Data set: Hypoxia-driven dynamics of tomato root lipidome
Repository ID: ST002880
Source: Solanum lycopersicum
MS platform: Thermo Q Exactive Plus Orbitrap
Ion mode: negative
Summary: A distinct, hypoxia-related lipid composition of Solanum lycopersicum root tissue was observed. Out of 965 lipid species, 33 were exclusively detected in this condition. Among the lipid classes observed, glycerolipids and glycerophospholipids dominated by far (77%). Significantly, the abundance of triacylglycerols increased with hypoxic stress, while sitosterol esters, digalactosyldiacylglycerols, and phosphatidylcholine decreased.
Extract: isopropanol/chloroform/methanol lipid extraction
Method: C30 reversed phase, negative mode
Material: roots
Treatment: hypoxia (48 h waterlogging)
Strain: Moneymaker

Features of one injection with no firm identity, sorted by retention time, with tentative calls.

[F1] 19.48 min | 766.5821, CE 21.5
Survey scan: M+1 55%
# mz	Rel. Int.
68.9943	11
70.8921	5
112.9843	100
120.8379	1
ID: Best ion formula, uncertain: C42H81NNaO9-. This ion alone may not settle the call.

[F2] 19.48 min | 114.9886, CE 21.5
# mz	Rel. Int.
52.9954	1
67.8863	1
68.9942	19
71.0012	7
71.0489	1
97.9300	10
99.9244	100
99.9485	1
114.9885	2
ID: Likely inorganic or metal-containing ion. A better scan would help confirm this. The spectrum may be mixed.

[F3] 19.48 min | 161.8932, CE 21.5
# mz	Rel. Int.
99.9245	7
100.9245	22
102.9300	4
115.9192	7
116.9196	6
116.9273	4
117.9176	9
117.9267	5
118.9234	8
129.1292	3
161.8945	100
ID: Likely inorganic or metal-containing ion. The spectrum may be mixed.

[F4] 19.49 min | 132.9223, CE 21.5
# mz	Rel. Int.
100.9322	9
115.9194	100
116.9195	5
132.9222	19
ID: Likely inorganic or metal-containing ion. A better scan would help confirm this.

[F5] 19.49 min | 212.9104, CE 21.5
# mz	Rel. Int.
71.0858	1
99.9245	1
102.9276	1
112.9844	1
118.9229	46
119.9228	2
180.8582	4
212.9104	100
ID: Likely inorganic or metal-containing ion.

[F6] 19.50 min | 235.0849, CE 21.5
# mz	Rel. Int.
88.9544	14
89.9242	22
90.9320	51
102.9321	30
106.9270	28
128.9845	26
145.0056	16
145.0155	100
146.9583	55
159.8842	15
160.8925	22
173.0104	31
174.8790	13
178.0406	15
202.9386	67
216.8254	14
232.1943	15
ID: Likely inorganic or metal-containing ion. A better scan would help confirm this.

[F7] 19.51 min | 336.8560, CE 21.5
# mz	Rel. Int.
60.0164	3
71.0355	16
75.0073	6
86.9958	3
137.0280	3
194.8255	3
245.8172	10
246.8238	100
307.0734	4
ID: Likely inorganic or metal-containing ion.

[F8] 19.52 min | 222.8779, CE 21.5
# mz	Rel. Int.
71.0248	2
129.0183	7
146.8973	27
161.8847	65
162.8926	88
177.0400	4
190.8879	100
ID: Likely inorganic or metal-containing ion.

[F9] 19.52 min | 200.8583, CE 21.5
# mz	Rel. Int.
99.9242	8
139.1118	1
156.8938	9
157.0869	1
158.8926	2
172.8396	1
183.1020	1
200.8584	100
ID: Likely inorganic or metal-containing ion.

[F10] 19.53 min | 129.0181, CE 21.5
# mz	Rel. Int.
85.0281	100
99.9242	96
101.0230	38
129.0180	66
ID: Likely inorganic or metal-containing ion. A better scan would help confirm this. The spectrum may be mixed.

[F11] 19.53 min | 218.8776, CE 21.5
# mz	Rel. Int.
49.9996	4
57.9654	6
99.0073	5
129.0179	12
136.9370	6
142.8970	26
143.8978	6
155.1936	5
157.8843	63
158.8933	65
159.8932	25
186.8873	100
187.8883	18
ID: Likely inorganic or metal-containing ion.

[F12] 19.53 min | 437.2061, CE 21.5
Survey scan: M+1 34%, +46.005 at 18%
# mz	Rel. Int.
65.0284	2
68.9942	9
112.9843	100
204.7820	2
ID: Best ion formula, uncertain: C23H30N2NaO5-. This ion alone may not settle the call.

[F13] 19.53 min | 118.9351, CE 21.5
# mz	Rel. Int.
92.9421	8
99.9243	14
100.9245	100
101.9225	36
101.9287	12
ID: Likely inorganic or metal-containing ion. A better scan would help confirm this. The spectrum may be mixed.

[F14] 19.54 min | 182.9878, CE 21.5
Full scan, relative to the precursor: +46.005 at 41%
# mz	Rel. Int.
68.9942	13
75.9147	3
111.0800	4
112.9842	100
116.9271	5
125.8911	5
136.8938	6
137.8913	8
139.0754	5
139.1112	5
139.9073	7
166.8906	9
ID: Likely inorganic or metal-containing ion.

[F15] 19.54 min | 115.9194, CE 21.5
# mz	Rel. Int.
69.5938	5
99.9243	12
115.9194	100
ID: Likely inorganic or metal-containing ion. A better scan would help confirm this.

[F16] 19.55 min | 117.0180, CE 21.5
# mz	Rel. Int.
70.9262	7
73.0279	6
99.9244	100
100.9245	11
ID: Likely inorganic or metal-containing ion. A better scan would help confirm this. The spectrum may be mixed.

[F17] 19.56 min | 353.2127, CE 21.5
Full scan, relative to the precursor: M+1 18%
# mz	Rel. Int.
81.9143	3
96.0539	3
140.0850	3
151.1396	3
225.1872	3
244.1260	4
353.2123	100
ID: Best ion formula, uncertain: C23H29O3-. A better scan would help confirm this.

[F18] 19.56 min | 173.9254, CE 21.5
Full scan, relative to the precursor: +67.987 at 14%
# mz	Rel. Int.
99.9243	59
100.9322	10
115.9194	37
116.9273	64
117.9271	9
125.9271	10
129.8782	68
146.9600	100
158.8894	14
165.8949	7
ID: Likely inorganic or metal-containing ion.

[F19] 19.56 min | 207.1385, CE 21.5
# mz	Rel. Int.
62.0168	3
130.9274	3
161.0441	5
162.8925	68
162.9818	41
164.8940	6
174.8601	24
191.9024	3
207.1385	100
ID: Best ion formula, uncertain: C13H19O2-. May be an in-source fragment. The spectrum may be mixed.

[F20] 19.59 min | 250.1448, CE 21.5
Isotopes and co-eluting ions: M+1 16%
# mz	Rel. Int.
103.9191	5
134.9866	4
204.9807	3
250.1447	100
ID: Likely inorganic or metal-containing ion. A better scan would help confirm this.

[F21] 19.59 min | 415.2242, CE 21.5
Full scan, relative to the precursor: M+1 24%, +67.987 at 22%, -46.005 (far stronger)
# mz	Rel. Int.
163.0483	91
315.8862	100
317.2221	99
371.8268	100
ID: Best ion formula, uncertain: C23H31N2O5-. Much of the strong signal is not assigned to this ion.

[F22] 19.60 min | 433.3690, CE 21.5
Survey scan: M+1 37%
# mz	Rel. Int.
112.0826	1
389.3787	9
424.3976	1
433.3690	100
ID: Ion C28H49O3-, likely [M-H]- of C28H50O3; structure open.
Peak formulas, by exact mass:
- 389.3787: C27H49O-
- 433.3690: precursor

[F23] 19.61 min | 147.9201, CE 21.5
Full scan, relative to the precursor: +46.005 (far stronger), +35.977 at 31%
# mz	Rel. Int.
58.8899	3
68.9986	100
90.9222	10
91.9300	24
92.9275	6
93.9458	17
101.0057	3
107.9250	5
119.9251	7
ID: Likely inorganic or metal-containing ion.

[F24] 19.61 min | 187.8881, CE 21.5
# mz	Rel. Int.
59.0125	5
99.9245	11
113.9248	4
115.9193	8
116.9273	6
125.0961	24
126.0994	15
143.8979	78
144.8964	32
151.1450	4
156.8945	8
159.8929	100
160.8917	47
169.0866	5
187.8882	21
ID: Likely inorganic or metal-containing ion.

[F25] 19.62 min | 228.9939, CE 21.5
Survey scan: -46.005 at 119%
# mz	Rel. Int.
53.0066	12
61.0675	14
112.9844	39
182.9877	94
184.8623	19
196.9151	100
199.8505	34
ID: Likely inorganic or metal-containing ion.
